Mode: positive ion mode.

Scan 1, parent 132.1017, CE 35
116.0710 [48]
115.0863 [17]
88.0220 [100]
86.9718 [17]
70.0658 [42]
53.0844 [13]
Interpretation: Ion C6H14NO2+, likely [M+H]+ of C6H13NO2; structure open. Some main peaks are unassigned, so the spectrum may be mixed. The spectrum may be mixed. Eluted at 13.2 min.

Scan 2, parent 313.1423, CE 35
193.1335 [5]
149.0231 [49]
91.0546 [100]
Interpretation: Likely Benzyl butyl phthalate, CCCCOC(=O)c1ccccc1C(=O)OCc1ccccc1 or a close isomer (C19H20O4, [M+H]+). Class: Benzene and substituted derivatives. (p = 0.86). Eluted at 13.2 min.
Annotated peaks: 149.0231: C8H5O3+ (loss of C11H16O); 91.0546: C7H7+
Candidates for C19H20O4 [M+H]+, with the chance of each: Benzyl butyl phthalate, CCCCOC(=O)c1ccccc1C(=O)OCc1ccccc1: 86%; other: 14%

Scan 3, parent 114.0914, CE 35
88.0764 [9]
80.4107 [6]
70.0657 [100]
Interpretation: Ion C6H12NO+, likely [M+H]+ of C6H11NO; structure open. (p = 0.84). Eluted at 13.3 min.
Annotated peaks: 88.0764: C4H10NO+ (loss of C2H2); 70.0657: C4H8N+ (loss of C2H4O)
Candidates for C6H13NO2 [M+H-H2O]+, with the chance of each: 4-(2-Hydroxyethyl)morpholine, OCCN1CCOCC1: 17%; other: 83%

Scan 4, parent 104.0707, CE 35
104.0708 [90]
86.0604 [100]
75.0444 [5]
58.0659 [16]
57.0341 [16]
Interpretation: Tentatively 3-aminoisobutanoic acid, CC(CN)C(=O)O (C4H9NO2, [M+H]+). (p = 0.62). Eluted at 13.3 min.
Annotated peaks: 104.0708: C4H10NO2+ precursor; 86.0604: C4H8NO+ (loss of H2O); 75.0444: C3H7O2+ (loss of CH3N); 58.0659: C3H8N+ (loss of CH2O2); 57.0341: C3H5O+ (loss of CH5NO)
Candidates for C4H9NO2 [M+H]+, with the chance of each: 3-aminoisobutanoic acid, CC(CN)C(=O)O: 62%; other: 38%

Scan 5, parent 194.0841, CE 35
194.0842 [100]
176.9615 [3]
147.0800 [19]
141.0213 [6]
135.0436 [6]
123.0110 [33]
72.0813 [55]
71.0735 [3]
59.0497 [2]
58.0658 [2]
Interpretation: Ion formula probably C7H16NO3S+. (p = 0.77). Eluted at 13.4 min.
Annotated peaks: 194.0842: C7H16NO3S+ precursor; 123.0110: C3H7O3S+ (loss of C4H9N); 72.0813: C4H10N+ (loss of C3H6O3S)

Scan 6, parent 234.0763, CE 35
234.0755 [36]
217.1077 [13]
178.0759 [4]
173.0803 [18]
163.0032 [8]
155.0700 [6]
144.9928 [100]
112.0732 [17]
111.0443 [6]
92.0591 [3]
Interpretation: Tentatively C[N+](C)(CCO)CCCS(=O)(=O)[O-] (C7H17NO4S, [M+Na]+). Class: Organic sulfonic acids and derivatives. (p = 0.59). Eluted at 13.5 min.
Annotated peaks: 234.0755: C7H17NNaO4S+ precursor; 163.0032: C3H8NaO4S+ (loss of C4H9N); 144.9928: C3H6NaO3S+ (loss of C4H11NO); 112.0732: C4H11NNaO+ (loss of C3H6O3S); 111.0443: C6H7O2+ (loss of CH10NNaO2S)
Candidates for C7H17NO4S [M+Na]+, with the chance of each: C[N+](C)(CCO)CCCS(=O)(=O)[O-]: 59%; other: 41%

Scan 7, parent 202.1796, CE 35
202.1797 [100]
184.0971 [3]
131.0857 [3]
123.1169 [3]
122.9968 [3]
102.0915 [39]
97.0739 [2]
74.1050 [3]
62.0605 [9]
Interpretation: Likely 4-Hydroxy-1-(2-hydroxyethyl)-2,2,6,6-tetramethylpiperidine, CC1(C)CC(O)CC(C)(C)N1CCO (C11H23NO2, [M+H]+). Class: Piperidines. (p = 0.76). Eluted at 13.5 min.
Annotated peaks: 202.1797: C11H24NO2+ precursor; 123.1169: C9H15+ (loss of C2H9NO2); 102.0915: C5H12NO+ (loss of C6H12O); 62.0605: C2H8NO+ (loss of C9H16O)
Candidates for C11H23NO2 [M+H]+, with the chance of each: 4-Hydroxy-1-(2-hydroxyethyl)-2,2,6,6-tetramethylpiperidine, CC1(C)CC(O)CC(C)(C)N1CCO: 76%; 1-(2-hydroxyethyl)-2,2,5,6-tetramethylpiperidin-4-ol, CC1C(O)CC(C)(C)N(CCO)C1C: 4%; 1-(2-hydroxyethyl)-2,2,5,5-tetramethylpiperidin-4-ol, CC1(C)CN(CCO)C(C)(C)CC1O: 4%; other: 16%

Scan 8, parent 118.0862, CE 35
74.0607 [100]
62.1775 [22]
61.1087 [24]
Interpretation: The ion is C5H12NO2+. This scan alone may not settle the call. (p = 0.97). Eluted at 13.5 min.
Annotated peaks: 74.0607: C3H8NO+ (loss of C2H4O)

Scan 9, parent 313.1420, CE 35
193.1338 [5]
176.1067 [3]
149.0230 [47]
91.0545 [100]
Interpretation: Likely Benzyl butyl phthalate, CCCCOC(=O)c1ccccc1C(=O)OCc1ccccc1 or a close isomer (C19H20O4, [M+H]+). Class: Benzene and substituted derivatives. (p = 0.86). Eluted at 13.6 min.
Annotated peaks: 149.0230: C8H5O3+ (loss of C11H16O); 91.0545: C7H7+
Candidates for C19H20O4 [M+H]+, with the chance of each: Benzyl butyl phthalate, CCCCOC(=O)c1ccccc1C(=O)OCc1ccccc1: 86%; other: 14%

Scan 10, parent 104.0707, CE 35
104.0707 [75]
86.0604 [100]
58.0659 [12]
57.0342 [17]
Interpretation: Tentatively 3-aminoisobutanoic acid, CC(CN)C(=O)O (C4H9NO2, [M+H]+). (p = 0.62). Eluted at 13.7 min.
Annotated peaks: 104.0707: C4H10NO2+ precursor; 86.0604: C4H8NO+ (loss of H2O); 58.0659: C3H8N+ (loss of CH2O2); 57.0342: C3H5O+ (loss of CH5NO)
Candidates for C4H9NO2 [M+H]+, with the chance of each: 3-aminoisobutanoic acid, CC(CN)C(=O)O: 62%; other: 38%

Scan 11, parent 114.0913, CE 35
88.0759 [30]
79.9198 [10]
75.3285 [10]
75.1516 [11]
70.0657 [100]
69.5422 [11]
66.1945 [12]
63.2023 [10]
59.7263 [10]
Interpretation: The ion is C6H12NO+. (p = 1.00). Eluted at 13.7 min.
Annotated peaks: 88.0759: C4H10NO+ (loss of C2H2); 70.0657: C4H8N+ (loss of C2H4O)
Candidates for C6H11NO [M+H]+, with the chance of each: 2,4,5-trimethyl-2,5-dihydro-1,3-oxazole, CC1=NC(C)OC1C: 26%; other: 74%

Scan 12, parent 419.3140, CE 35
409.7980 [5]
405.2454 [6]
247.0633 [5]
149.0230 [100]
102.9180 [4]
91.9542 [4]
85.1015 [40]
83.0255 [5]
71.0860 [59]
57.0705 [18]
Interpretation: Ion C26H43O4+, likely [M+H]+ of C26H42O4; structure open. Class: Benzene and substituted derivatives. (p = 0.97). Eluted at 13.8 min.
Annotated peaks: 149.0230: C8H5O3+; 85.1015: C6H13+; 71.0860: C5H11+; 57.0705: C4H9+
Candidates for C26H42O4 [M+H]+, with the chance of each: Diisononyl phthalate, CC(C)CCCCCCOC(=O)c1ccccc1C(=O)OCCCCCCC(C)C: 30%; Bis(3,5,5-trimethylhexyl) phthalate, CC(CCOC(=O)c1ccccc1C(=O)OCCC(C)CC(C)(C)C)CC(C)(C)C: 5%; bis(2,4-dimethylheptyl) benzene-1,2-dicarboxylate, CCCC(C)CC(C)COC(=O)c1ccccc1C(=O)OCC(C)CC(C)CCC: 3%; other: 62%

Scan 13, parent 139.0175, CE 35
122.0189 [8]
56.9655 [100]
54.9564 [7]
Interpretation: Reads as calcium adduct ion (CaC4H7N2O+). This scan alone may not settle the call. (p = 0.90). Eluted at 13.8 min.

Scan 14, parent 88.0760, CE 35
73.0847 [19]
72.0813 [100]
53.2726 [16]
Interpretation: The ion is C4H10NO+. Eluted at 13.8 min.

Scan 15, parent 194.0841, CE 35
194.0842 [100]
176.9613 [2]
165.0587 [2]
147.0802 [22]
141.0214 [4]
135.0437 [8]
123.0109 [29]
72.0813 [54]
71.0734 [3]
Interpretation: Ion formula probably C7H16NO3S+. (p = 0.77). Eluted at 13.8 min.
Annotated peaks: 194.0842: C7H16NO3S+ precursor; 123.0109: C3H7O3S+ (loss of C4H9N); 72.0813: C4H10N+ (loss of C3H6O3S)

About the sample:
Species: Mus musculus
Instrument: Thermo Q Exactive Orbitrap
This injection: health: diabetic pregnancy (hyperglycemic); time: embryonic day 10; material: fetal heart; genotype: Akita diabetic dam; treatment: 13C-glucose infusion of dam for 3 hours; chromatography: HILIC; SeQuant ZIC-HILIC (150 x 2.1mm,5um)
Project: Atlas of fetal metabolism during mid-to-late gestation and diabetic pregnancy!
